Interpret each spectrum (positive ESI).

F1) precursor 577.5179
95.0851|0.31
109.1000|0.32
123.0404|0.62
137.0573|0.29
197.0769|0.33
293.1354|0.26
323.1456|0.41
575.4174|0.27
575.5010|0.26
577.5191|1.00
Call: Composition C37H69O4+; not identified further. This scan alone may not settle the call. Observed at 10.1 min.

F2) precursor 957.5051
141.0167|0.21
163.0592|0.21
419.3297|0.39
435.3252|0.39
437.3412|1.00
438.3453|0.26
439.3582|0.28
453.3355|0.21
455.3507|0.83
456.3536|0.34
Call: Tentative composition C48H77O19+. Observed at 5.5 min.
Peak formulas, by exact mass: 455.3507: C30H47O3+; 439.3582: C30H47O2+; 163.0592: C6H11O5+; 141.0167: C6H5O4+

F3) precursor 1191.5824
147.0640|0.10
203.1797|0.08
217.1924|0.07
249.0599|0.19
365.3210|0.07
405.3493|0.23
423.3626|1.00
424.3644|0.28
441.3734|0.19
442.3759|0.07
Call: Composition C57H91O26+; not identified further. This scan alone may not settle the call. Observed at 5.0 min.
Peak formulas, by exact mass: 441.3734: C30H49O2+; 423.3626: C30H47O+; 405.3493: C30H45+; 365.3210: C27H41+; 249.0599: C9H13O8+; 217.1924: C16H25+; 203.1797: C15H23+; 147.0640: C6H11O4+

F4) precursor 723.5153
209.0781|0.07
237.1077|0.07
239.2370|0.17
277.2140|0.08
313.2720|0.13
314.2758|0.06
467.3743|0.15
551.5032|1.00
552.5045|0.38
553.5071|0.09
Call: Ion C38H76O10P+, likely [M+H]+ of C38H75O10P; structure open. Likely class: Glycerophospholipids. Observed at 8.7 min.
Peak formulas, by exact mass: 551.5032: C35H67O4+; 467.3743: C28H51O5+; 313.2720: C19H37O3+; 277.2140: C18H29O2+; 239.2370: C16H31O+; 237.1077: C13H17O4+; 209.0781: C11H13O4+

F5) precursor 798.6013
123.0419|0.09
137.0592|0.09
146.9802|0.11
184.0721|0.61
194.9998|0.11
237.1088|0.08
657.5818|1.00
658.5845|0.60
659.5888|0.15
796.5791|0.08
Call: Composition C45H85NO8P+; not identified further. Likely class: Glycerophospholipids. This scan alone may not settle the call. Observed at 8.6 min.
Peak formulas, by exact mass: 658.5845: C39H81NO4P+; 657.5818: C43H77O4+; 237.1088: C13H17O4+; 137.0592: C8H9O2+

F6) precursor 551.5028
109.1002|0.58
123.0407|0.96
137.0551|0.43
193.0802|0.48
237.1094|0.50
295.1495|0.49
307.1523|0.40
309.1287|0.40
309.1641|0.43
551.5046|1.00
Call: Not annotated. Observed at 10.2 min.

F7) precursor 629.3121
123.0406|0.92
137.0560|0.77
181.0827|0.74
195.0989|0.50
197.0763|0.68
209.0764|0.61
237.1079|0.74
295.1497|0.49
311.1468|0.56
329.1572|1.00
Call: Ranked ion formulas (unconfirmed): C29H50NaO13+ 0.10. Observed at 12.4 min.

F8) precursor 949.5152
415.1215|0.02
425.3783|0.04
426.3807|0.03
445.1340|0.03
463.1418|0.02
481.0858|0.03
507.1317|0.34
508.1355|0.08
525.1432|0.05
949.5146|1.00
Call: Tentative composition C48H78NaO17+. Observed at 6.0 min.

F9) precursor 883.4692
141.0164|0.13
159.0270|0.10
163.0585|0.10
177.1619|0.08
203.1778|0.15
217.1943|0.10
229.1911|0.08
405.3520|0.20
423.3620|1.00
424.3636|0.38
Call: Ion C45H71O17+, likely [M+H]+ of C45H70O17; structure open. Observed at 5.7 min.
Peak formulas, by exact mass: 423.3620: C30H47O+; 229.1911: C17H25+; 217.1943: C16H25+; 203.1778: C15H23+; 177.1619: C13H21+; 163.0585: C6H11O5+; 159.0270: C6H7O5+; 141.0164: C6H5O4+

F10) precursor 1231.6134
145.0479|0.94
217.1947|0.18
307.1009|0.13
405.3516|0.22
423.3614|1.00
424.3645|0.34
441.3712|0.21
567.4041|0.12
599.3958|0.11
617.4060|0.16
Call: Ion C60H95O26+, likely [M+H]+ of C60H94O26; structure open. Observed at 5.4 min.
Possible structures for C60H94O26 [M+H]+ (probability): CC1=C(OC2OC(CO)C(O)C(O)C2O)C(=O)CC(OC2CC(C)(C)CC3C4=CCC5C6(C)CCC(OC7OC(C(=O)O)C(O)C(O)C7OC7OC(CO)C(O)C(O)C7OC7OC(C)C(O)C(O)C7O)C(C)(CO)C6CCC5(C)C4(C)CCC23C)O1 18%; other 82%
Peak formulas, by exact mass: 441.3712: C30H49O2+; 423.3614: C30H47O+; 307.1009: C12H19O9+; 217.1947: C16H25+; 145.0479: C6H9O4+

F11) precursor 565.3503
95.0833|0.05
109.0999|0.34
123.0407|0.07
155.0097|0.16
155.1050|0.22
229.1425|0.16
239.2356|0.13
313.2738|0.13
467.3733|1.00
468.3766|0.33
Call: Probably PA 25:1;O, C28H53O9P, as [M+H]+. Observed at 8.6 min.
Peak formulas, by exact mass: 467.3733: C28H51O5+ (H3PO4 lost); 313.2738: C19H37O3+; 239.2356: C16H31O+; 229.1425: C12H21O4+; 155.1050: C9H15O2+; 109.0999: C8H13+; 95.0833: C7H11+

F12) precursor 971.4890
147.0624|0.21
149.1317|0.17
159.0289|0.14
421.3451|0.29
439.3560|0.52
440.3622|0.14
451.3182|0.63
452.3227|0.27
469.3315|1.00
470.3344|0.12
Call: Ion C48H75O20+, likely [M+H]+ of C48H74O20; structure open. This scan alone may not settle the call. Observed at 5.3 min.
Peak formulas, by exact mass: 439.3560: C30H47O2+; 159.0289: C6H7O5+; 149.1317: C11H17+; 147.0624: C6H11O4+

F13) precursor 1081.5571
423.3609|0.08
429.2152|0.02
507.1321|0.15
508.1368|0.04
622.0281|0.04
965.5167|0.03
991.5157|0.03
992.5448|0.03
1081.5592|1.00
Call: Ion C53H86NaO21+, likely [M+Na]+ of C53H86O21; structure open. This ion alone may not settle the call. Observed at 5.9 min.

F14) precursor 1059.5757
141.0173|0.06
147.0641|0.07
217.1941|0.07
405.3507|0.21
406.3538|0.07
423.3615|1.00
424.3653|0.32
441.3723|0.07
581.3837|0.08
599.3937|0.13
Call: Ion C53H87O21+, likely [M+H]+ of C53H86O21; structure open. Observed at 5.9 min.
Peak formulas, by exact mass: 441.3723: C30H49O2+; 423.3615: C30H47O+; 217.1941: C16H25+; 147.0641: C6H11O4+; 141.0173: C6H5O4+

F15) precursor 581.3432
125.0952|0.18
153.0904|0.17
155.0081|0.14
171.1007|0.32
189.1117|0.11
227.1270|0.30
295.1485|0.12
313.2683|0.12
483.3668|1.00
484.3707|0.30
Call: A weak lead: PA 25:1;O2, C28H53O10P, [M+H]+. Observed at 8.1 min.
Peak formulas, by exact mass: 483.3668: C28H51O6+ (H3PO4 lost); 313.2683: C19H37O3+; 227.1270: C12H19O4+; 189.1117: C9H17O4+; 171.1007: C9H15O3+; 155.0081: C3H8O5P+; 153.0904: C9H13O2+; 125.0952: C8H13O+

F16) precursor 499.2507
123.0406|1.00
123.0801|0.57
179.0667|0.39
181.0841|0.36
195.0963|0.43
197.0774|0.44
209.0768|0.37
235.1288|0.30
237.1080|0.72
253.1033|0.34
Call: Ranked ion formulas (unconfirmed): C23H40NaO10+ 0.11. Observed at 11.0 min.

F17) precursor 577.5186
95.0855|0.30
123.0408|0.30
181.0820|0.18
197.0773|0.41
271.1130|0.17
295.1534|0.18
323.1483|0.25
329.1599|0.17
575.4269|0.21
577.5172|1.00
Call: Small ions: 95.0855 C7H11+. Observed at 9.0 min.

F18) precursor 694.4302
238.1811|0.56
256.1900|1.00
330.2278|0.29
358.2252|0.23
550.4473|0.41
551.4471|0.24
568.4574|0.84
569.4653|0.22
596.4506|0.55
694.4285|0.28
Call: Mass differences fit H3PO4 to 596.4506. Ranked ion formulas (unconfirmed): C34H65NO11P+ 0.17. Observed at 7.6 min.

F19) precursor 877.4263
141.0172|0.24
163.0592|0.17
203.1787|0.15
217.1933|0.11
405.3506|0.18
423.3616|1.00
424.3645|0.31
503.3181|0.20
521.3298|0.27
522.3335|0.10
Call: Ion C42H69O17S+, likely [M+H]+ of C42H68O17S; structure open. Likely class: Prenol lipids. Observed at 4.8 min.
Peak formulas, by exact mass: 217.1933: C16H25+; 203.1787: C15H23+; 163.0592: C6H11O5+; 141.0172: C6H5O4+

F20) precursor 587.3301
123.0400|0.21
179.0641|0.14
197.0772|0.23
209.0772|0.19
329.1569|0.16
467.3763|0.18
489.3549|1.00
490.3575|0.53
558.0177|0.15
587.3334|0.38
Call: Probably PA 25:1;O, C28H53O9P, as [M+Na]+. This ion alone may not settle the call. Observed at 8.7 min.
Peak formulas, by exact mass: 587.3334: C28H53NaO9P+ (precursor); 489.3549: C28H50NaO5+ (H3PO4 lost)

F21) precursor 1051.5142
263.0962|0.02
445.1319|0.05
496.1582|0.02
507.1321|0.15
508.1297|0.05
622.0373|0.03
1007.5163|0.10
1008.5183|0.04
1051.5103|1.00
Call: [M+Na]+ of C51H80O21; a weak lead is Pisumsaponin I, CC1OC(OC2C(OC3C(OC4CCC5(C)C(CCC6(C)C5CC=C5C7CC(C)(C)CC(OC(=O)CC(=O)O)C7(C)CCC56C)C4(C)CO)OC(C(=O)O)C(O)C3O)OC(CO)C(O)C2O)C(O)C(O)C1O or something close to it. Observed at 5.6 min.
Possible structures for C51H80O21 [M+Na]+ (probability): Pisumsaponin I, CC1OC(OC2C(OC3C(OC4CCC5(C)C(CCC6(C)C5CC=C5C7CC(C)(C)CC(OC(=O)CC(=O)O)C7(C)CCC56C)C4(C)CO)OC(C(=O)O)C(O)C3O)OC(CO)C(O)C2O)C(O)C(O)C1O 23%; 3-(4'O-Malonyl)Rha(1-2)Gal(1-2)GluA-Soyasaponenol B( NMR), CC1OC(OC2C(OC3C(OC4CCC5(C)C(CCC6(C)C5CC=C5C7CC(C)(C)CC(O)C7(C)CCC56C)C4(C)CO)OC(C(=O)O)C(O)C3O)OC(CO)C(O)C2O)C(O)C(O)C1OC(=O)CC(=O)O 8%; CC1OC(OC2CCC3(C)C(CCC4(C)C3C=CC35OCC6(CCC(C)(C)CC63)C(O)CC45C)C2(C)CO)C(OC2OC(COC(=O)CC(=O)O)C(O)C(O)C2O)C(OC2OC(CO)C(O)C(O)C2O)C1O 6%; other 63%
Peak formulas, by exact mass: 1051.5103: C51H80NaO21+ (precursor); 1007.5163: C50H80NaO19+ (CO2 lost)

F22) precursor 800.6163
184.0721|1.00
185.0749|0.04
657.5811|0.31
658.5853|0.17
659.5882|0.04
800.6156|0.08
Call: Composition C45H87NO8P+; not identified further. Likely class: Glycerophospholipids. This scan alone may not settle the call. Observed at 9.2 min.
Peak formulas, by exact mass: 800.6156: C45H87NO8P+ (precursor); 657.5811: C43H77O4+

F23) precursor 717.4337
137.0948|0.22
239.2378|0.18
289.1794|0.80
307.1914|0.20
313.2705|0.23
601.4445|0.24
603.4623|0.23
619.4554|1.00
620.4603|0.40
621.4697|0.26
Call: Mass differences fit H3PO4 to 619.4554. Observed at 8.6 min.

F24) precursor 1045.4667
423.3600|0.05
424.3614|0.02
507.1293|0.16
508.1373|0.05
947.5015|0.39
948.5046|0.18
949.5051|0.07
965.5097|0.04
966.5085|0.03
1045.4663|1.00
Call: Tentative composition C48H78NaO21S+. This ion alone may not settle the call. Observed at 4.8 min.
Peak formulas, by exact mass: 1045.4663: C48H78NaO21S+ (precursor); 965.5097: C48H78NaO18+ (SO3 lost)

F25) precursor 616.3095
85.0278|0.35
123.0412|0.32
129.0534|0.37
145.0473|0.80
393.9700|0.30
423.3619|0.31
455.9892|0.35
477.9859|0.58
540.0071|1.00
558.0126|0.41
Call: Not annotated. Observed at 5.4 min.

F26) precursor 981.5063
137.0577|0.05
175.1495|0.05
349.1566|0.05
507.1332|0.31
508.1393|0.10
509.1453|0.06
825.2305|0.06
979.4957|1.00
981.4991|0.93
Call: Tentative composition C48H78NaO19+. This ion alone may not settle the call. Observed at 5.2 min.

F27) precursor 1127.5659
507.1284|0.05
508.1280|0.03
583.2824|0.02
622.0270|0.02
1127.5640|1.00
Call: Tentative composition C54H88NaO23+. Observed at 4.9 min.
Possible structures for C54H88O23 [M+Na]+ (probability): CC1OC(OC2C(OC3C(OC4CCC5(C)C(CCC6(C)C5CC=C5C7CC(C)(C)C(OC8OC(CO)C(O)C(O)C8O)CC7(C)CCC56C)C4(C)CO)OC(C(=O)O)C(O)C3O)OC(CO)C(O)C2O)C(O)C(O)C1O 14%; CC1OC(OC2C(OC3C(OC4CCC5(C)C(CCC6(C)C5CC=C5C7CC(C)(C)C(OC8OC(C)C(O)C(O)C8O)C(O)C7(C)CCC56C)C4(C)CO)OC(C(=O)O)C(O)C3O)OC(CO)C(O)C2O)C(O)C(O)C1O 4%; Comploside II, CC1OC(OC2C(OC3C(OC4CCC5(C)C(CCC6(C)C5CC=C5C7CC(C)(C)CC(OC8OC(CO)C(O)C(O)C8O)C7(C)CCC56C)C4(C)CO)OC(C(=O)O)C(O)C3O)OC(CO)C(O)C2O)C(O)C(O)C1O 4%; other 78%

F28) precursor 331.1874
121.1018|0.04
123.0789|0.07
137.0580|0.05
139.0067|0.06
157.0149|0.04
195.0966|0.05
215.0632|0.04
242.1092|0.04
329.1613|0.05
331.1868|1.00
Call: Ion C18H28NaO4+, likely [M+Na]+ of C18H28O4; structure open. Observed at 6.1 min.

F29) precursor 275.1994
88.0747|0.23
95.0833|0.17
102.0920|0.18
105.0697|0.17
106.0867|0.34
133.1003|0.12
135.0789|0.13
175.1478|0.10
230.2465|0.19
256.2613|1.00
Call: Small ions: 106.0867 C4H12NO2+. Observed at 5.8 min.

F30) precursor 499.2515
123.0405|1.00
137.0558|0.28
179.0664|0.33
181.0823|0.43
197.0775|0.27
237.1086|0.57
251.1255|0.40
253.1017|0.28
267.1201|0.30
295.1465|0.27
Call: Ranked ion formulas (unconfirmed): C23H40NaO10+ 0.11. Observed at 10.0 min.

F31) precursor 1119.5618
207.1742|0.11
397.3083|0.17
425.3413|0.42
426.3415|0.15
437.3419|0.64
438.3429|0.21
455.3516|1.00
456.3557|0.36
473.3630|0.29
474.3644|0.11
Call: Ion C54H87O24+, likely [M+H]+ of C54H86O24; structure open. Likely class: Prenol lipids. Observed at 4.9 min.
Possible structures for C54H86O24 [M+H]+ (probability): CC1OC(OC2C(OC3C(OC4CCC5(C)C(CCC6(C)C5CC=C5C7CC(C)(COC8OC(CO)C(O)C(O)C8O)CC(=O)C7(C)CCC56C)C4(C)CO)OC(C(=O)O)C(O)C3O)OC(CO)C(O)C2O)C(O)C(O)C1O 18%; other 82%
Peak formulas, by exact mass: 473.3630: C30H49O4+; 455.3516: C30H47O3+; 425.3413: C29H45O2+; 397.3083: C27H41O2+; 207.1742: C14H23O+

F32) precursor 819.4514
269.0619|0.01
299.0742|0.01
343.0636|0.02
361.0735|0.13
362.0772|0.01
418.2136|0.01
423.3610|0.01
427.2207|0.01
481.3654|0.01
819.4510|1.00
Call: [M+Na]+ of C42H68O14; a weak lead is Soyasaponin III, CC1(C)CC(O)C2(C)CCC3(C)C(=CCC4C5(C)CCC(OC6OC(C(=O)O)C(O)C(O)C6OC6OC(CO)C(O)C(O)C6O)C(C)(CO)C5CCC43C)C2C1 or something close to it. Observed at 5.9 min.
Possible structures for C42H68O14 [M+Na]+ (probability): Soyasaponin III, CC1(C)CC(O)C2(C)CCC3(C)C(=CCC4C5(C)CCC(OC6OC(C(=O)O)C(O)C(O)C6OC6OC(CO)C(O)C(O)C6O)C(C)(CO)C5CCC43C)C2C1 58%; CC1(C)CC2C3=CCC4C5(C)CCC(OC6OC(C(=O)O)C(O)C(O)C6OC6OC(CO)C(O)C(O)C6O)C(C)(CO)C5CCC4(C)C3(C)CCC2(C)CC1O 6%; CC1(C)CCC2(CO)C(O)CC3(C)C(=CCC4C5(C)CCC(OC6OC(C(=O)O)C(O)C(O)C6OC6OC(CO)C(O)C(O)C6O)C(C)(C)C5CCC43C)C2C1 6%; other 30%

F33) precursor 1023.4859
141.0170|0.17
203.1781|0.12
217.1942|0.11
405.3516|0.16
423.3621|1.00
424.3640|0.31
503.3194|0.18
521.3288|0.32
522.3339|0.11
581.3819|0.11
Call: Ion C48H79O21S+, likely [M+H]+ of C48H78O21S; structure open. Observed at 4.8 min.
Peak formulas, by exact mass: 203.1781: C15H23+; 141.0170: C6H5O4+

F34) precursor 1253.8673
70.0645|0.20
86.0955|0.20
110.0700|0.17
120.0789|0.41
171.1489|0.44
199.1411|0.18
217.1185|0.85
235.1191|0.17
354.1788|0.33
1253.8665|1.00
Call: Small ions: 86.0955 C5H12N+, 70.0645 C4H8N+. Observed at 5.4 min.

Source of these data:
Source given for the study: food metagenome
MS platform: maXis
Preparation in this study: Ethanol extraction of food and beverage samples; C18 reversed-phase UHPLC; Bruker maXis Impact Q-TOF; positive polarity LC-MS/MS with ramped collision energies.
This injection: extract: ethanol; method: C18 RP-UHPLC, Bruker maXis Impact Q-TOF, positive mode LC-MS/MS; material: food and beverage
Data set: Global Foodomics dataset 3500
Repository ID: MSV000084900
